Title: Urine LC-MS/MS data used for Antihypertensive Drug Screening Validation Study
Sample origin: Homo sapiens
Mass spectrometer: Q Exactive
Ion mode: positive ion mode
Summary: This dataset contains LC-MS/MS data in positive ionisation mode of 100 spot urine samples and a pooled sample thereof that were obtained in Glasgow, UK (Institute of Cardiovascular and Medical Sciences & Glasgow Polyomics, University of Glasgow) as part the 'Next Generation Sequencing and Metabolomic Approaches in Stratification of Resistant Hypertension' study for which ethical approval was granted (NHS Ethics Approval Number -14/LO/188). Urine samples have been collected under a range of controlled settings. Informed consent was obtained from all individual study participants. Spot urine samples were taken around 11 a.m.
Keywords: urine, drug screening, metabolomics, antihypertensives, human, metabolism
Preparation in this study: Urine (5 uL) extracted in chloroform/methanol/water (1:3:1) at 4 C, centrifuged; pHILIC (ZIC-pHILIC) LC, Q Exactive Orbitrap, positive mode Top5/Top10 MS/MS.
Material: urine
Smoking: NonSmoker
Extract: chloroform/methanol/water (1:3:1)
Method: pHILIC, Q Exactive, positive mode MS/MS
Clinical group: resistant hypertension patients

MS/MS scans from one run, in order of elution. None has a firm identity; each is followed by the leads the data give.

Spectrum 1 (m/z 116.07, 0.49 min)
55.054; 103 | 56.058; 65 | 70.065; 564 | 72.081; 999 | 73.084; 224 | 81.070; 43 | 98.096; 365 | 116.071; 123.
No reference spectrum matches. Formula: undetermined. By mass alone: 72.081 C4H10N+, 70.065 C4H8N+, 55.054 C4H7+. Possible markers: 70.065 (proline immonium).

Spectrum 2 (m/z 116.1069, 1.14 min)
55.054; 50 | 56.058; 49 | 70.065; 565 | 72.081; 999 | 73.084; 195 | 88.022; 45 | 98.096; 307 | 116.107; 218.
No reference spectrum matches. Formula: undetermined. By mass alone: 98.096 C6H12N+, 72.081 C4H10N+, 70.065 C4H8N+. Possible markers: 70.065 (proline immonium).

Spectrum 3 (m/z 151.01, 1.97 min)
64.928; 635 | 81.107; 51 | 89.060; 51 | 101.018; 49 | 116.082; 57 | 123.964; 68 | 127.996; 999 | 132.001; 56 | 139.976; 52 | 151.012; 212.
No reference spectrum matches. Formula: undetermined.

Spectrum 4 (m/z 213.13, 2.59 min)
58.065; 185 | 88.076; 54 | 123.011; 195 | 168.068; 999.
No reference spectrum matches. Formula: undetermined.

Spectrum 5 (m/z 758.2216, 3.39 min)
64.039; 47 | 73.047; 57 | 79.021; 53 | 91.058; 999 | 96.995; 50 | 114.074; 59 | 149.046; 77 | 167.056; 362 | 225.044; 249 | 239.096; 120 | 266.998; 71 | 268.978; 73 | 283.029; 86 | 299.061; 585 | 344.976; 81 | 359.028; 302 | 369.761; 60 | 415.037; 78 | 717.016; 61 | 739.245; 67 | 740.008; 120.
Likely siloxane background ion.

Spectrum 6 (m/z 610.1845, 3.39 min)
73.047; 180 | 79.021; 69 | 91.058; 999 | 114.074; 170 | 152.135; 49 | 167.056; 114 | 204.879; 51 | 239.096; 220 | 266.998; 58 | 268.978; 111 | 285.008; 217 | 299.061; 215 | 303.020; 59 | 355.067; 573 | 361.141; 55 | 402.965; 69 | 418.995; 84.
Likely siloxane background ion.

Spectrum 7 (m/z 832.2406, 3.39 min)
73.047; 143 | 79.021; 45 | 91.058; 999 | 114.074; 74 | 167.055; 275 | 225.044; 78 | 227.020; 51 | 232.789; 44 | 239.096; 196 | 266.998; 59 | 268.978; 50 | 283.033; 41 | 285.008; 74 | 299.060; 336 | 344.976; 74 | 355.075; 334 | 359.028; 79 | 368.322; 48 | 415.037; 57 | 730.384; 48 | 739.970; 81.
Likely siloxane background ion.

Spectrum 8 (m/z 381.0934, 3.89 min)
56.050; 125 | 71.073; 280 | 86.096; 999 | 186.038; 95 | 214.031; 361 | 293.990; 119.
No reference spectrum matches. Formula: undetermined. By mass alone: 86.096 C5H12N+, 56.050 C3H6N+. Possible markers: 86.096 (leucine or isoleucine immonium).

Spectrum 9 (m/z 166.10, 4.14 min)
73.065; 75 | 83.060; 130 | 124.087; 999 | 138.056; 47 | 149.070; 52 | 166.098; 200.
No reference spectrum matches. Formula: undetermined. By mass alone: 73.065 C4H9O+.

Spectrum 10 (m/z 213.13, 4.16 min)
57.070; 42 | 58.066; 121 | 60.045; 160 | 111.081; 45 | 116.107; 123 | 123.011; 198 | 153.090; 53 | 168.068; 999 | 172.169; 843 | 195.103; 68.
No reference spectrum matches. Formula: undetermined. By mass alone: 116.107 C6H14NO+.

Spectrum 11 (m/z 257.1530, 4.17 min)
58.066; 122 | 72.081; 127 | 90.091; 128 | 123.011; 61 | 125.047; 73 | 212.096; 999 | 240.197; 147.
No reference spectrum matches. Formula: undetermined. By mass alone: 90.091 C4H12NO+, 72.081 C4H10N+, 58.066 C3H8N+.

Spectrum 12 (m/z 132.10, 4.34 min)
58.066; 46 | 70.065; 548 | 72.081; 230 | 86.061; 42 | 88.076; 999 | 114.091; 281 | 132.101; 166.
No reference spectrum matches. Formula: undetermined. By mass alone: 114.091 C6H12NO+, 88.076 C4H10NO+, 72.081 C4H10N+, 70.065 C4H8N+. Possible markers: 70.065 (proline immonium).

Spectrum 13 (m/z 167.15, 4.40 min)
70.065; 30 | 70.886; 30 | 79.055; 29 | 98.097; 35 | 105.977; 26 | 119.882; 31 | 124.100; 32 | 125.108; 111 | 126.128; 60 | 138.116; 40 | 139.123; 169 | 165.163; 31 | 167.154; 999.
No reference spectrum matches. Formula: undetermined.

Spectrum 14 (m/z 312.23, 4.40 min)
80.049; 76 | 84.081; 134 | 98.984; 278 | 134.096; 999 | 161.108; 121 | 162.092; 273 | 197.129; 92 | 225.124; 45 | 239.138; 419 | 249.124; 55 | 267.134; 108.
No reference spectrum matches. Formula: undetermined. By mass alone: 134.096 C9H12N+, 84.081 C5H10N+, 80.049 C5H6N+.

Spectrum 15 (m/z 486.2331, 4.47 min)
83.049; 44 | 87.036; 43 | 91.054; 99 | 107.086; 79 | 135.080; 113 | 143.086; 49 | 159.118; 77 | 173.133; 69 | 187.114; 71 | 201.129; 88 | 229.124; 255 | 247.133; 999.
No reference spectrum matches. Formula: undetermined. By mass alone: 107.086 C8H11+, 91.054 C7H7+.

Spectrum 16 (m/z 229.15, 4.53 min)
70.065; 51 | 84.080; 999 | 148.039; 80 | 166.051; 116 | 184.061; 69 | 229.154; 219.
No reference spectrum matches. Formula: undetermined. By mass alone: 70.065 C4H8N+.

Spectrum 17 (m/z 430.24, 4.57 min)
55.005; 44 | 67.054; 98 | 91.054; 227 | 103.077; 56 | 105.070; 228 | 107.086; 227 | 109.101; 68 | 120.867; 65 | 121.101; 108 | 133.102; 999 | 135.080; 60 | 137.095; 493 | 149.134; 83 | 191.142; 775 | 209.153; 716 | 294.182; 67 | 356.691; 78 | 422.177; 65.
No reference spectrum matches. Formula: undetermined. By mass alone: 121.101 C9H13+, 109.101 C8H13+, 107.086 C8H11+, 105.070 C8H9+, 91.054 C7H7+, 67.054 C5H7+. Possible markers: 91.054 (benzyl or tropylium).

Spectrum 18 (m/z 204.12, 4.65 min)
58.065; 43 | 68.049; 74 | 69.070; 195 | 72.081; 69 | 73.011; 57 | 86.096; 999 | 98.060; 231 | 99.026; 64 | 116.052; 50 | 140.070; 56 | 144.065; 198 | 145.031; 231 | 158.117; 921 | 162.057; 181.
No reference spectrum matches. Formula: undetermined. By mass alone: 144.065 C6H10NO3+.

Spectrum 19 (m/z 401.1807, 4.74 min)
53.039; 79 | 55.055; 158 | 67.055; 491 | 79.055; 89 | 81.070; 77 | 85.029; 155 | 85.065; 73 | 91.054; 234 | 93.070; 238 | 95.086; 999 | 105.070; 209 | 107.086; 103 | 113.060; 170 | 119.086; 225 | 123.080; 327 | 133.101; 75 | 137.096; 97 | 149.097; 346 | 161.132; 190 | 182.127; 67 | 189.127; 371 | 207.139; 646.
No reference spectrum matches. Formula: undetermined. By mass alone: 137.096 C9H13O+, 123.080 C8H11O+, 119.086 C9H11+, 107.086 C8H11+, 105.070 C8H9+, 95.086 C7H11+, 93.070 C7H9+, 91.054 C7H7+, 85.065 C5H9O+, 85.029 C4H5O2+, 81.070 C6H9+, 79.055 C6H7+, 67.055 C5H7+, 55.055 C4H7+, 53.039 C4H5+. Possible markers: 91.054 (benzyl or tropylium).

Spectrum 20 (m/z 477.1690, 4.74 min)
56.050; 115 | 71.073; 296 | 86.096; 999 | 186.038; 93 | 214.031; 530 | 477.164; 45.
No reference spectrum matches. Formula: undetermined. By mass alone: 86.096 C5H12N+, 56.050 C3H6N+. Possible markers: 86.096 (leucine or isoleucine immonium).

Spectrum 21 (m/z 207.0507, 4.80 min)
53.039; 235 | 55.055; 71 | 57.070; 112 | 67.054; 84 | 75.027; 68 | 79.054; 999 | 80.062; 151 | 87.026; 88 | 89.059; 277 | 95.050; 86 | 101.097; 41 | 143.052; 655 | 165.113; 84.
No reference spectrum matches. Formula: undetermined. By mass alone: 89.059 C4H9O2+, 67.054 C5H7+. Possible markers: 89.059 (polyethylene glycol unit).

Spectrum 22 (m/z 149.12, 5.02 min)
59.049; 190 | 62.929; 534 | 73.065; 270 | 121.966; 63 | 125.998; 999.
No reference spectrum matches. Formula: undetermined.
